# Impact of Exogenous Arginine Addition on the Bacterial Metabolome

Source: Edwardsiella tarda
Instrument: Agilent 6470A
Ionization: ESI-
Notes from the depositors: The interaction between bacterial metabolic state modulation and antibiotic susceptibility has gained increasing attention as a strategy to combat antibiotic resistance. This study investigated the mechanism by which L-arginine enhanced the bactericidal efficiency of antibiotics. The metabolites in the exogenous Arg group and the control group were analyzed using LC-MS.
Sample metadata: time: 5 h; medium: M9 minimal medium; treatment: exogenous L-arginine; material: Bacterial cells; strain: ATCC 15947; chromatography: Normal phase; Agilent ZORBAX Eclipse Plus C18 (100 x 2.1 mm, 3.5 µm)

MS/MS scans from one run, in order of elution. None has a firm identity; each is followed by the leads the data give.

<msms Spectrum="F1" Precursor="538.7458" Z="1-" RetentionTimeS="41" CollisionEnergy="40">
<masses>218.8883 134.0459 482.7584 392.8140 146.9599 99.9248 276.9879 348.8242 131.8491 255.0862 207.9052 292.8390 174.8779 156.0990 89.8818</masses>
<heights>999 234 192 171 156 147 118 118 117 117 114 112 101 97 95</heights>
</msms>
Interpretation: Reads as inorganic or metal-containing ion.

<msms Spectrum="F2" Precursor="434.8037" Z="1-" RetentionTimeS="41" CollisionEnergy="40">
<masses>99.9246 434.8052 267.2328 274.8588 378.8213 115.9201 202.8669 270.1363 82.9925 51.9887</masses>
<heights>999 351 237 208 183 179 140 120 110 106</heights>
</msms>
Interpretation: Reads as inorganic or metal-containing ion.

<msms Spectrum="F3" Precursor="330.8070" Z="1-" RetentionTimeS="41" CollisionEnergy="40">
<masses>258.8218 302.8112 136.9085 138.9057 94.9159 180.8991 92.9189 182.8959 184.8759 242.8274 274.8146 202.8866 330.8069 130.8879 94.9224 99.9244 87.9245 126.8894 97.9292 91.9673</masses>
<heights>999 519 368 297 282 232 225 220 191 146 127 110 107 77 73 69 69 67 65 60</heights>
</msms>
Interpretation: Reads as inorganic or metal-containing ion. The spectrum may be mixed.

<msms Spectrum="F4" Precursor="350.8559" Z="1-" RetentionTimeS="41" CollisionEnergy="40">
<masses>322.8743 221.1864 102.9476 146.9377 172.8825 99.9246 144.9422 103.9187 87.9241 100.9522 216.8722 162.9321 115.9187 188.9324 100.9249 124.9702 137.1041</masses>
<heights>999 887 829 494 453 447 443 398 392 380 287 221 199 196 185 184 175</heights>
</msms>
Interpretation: Reads as inorganic or metal-containing ion.

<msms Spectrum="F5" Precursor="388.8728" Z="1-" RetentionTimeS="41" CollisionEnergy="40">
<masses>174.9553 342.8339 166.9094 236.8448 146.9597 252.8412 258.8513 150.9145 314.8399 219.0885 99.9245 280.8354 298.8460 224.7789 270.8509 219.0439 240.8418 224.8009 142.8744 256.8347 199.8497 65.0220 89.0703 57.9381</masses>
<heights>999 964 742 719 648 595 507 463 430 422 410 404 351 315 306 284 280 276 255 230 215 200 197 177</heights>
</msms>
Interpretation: Reads as inorganic or metal-containing ion. The spectrum may be mixed.

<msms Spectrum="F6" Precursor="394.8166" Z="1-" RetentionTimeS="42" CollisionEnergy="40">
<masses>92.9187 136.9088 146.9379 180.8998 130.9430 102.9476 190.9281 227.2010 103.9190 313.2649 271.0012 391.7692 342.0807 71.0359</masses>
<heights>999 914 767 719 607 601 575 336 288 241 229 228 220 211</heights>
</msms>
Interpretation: Reads as inorganic or metal-containing ion. The spectrum may be mixed.

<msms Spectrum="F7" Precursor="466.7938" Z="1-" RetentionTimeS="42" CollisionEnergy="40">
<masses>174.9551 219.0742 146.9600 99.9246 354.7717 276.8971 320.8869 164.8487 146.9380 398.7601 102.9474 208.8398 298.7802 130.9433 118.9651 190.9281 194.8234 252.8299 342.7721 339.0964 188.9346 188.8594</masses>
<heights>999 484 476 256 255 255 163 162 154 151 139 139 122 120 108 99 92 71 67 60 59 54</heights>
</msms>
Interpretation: Reads as inorganic or metal-containing ion. The spectrum may be mixed.

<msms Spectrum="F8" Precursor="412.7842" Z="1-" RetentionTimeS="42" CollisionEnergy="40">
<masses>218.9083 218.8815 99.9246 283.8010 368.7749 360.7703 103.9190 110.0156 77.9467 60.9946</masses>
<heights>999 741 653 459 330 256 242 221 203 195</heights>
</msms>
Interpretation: Reads as inorganic or metal-containing ion.

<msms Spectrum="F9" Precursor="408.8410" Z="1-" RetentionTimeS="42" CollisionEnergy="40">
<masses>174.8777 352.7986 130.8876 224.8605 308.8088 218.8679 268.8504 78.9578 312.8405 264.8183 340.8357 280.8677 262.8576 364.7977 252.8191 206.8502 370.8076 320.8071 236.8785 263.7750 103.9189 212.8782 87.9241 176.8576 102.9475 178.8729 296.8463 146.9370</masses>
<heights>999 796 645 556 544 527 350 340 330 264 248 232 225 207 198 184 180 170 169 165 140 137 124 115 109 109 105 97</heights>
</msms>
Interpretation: Reads as inorganic or metal-containing ion. The spectrum may be mixed.

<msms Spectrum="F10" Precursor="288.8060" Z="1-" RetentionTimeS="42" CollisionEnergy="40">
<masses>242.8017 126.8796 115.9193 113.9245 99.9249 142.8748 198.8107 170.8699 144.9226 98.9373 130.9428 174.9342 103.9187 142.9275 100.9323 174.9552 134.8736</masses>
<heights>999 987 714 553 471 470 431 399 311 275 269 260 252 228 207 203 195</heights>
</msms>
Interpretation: Reads as inorganic or metal-containing ion. The spectrum may be mixed.

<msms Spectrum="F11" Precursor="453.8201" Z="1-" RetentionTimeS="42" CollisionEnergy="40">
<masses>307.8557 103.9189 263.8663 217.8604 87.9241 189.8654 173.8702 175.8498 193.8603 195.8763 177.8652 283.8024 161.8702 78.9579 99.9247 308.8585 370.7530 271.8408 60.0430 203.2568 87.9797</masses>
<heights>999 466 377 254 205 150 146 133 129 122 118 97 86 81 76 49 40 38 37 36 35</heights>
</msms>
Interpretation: Reads as inorganic or metal-containing ion. The spectrum may be mixed.

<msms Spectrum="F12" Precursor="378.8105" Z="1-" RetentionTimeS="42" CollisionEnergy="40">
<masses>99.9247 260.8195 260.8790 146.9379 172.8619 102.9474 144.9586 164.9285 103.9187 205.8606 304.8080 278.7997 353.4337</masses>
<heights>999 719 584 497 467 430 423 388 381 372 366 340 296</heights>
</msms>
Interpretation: Reads as inorganic or metal-containing ion. The spectrum may be mixed.

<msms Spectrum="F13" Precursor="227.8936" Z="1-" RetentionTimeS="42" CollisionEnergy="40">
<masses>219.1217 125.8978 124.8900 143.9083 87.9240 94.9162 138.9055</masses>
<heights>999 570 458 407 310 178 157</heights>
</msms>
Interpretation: Reads as inorganic or metal-containing ion.

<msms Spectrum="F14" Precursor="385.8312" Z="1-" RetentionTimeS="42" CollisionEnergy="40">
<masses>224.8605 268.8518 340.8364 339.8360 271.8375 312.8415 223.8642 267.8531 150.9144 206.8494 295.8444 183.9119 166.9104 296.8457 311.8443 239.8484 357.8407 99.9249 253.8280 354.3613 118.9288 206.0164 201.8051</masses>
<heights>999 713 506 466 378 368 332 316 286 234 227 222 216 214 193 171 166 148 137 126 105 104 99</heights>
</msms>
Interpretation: Reads as inorganic or metal-containing ion. The spectrum may be mixed.

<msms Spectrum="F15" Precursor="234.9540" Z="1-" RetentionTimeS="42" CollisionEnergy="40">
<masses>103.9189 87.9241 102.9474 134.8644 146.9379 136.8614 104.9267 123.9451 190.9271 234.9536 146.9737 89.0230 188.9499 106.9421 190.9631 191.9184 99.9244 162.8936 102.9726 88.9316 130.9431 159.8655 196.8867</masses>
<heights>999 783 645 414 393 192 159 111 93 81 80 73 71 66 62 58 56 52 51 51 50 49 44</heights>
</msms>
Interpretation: Reads as inorganic or metal-containing ion. The spectrum may be mixed.

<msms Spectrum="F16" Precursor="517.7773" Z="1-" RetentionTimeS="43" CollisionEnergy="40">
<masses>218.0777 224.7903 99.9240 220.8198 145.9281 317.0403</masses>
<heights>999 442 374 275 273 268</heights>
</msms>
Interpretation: Reads as inorganic or metal-containing ion.

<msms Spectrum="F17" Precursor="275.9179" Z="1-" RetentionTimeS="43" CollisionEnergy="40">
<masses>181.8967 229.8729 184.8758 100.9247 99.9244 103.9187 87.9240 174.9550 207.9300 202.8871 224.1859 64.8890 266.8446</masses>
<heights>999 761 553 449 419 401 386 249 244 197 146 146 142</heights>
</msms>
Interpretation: Reads as inorganic or metal-containing ion. The spectrum may be mixed.

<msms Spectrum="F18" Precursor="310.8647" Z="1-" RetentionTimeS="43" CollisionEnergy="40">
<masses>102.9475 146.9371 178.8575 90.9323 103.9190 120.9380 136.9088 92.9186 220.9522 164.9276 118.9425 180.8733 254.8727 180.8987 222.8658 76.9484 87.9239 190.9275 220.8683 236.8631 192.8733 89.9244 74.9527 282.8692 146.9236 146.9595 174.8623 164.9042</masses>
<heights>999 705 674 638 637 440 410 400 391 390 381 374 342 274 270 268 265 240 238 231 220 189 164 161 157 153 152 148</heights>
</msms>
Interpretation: Reads as inorganic or metal-containing ion.

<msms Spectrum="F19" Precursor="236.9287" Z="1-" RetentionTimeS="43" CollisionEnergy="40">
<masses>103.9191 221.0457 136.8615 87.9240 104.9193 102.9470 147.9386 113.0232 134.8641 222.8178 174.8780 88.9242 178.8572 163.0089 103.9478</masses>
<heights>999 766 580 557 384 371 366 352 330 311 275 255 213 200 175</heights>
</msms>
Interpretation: Reads as inorganic or metal-containing ion. The spectrum may be mixed.
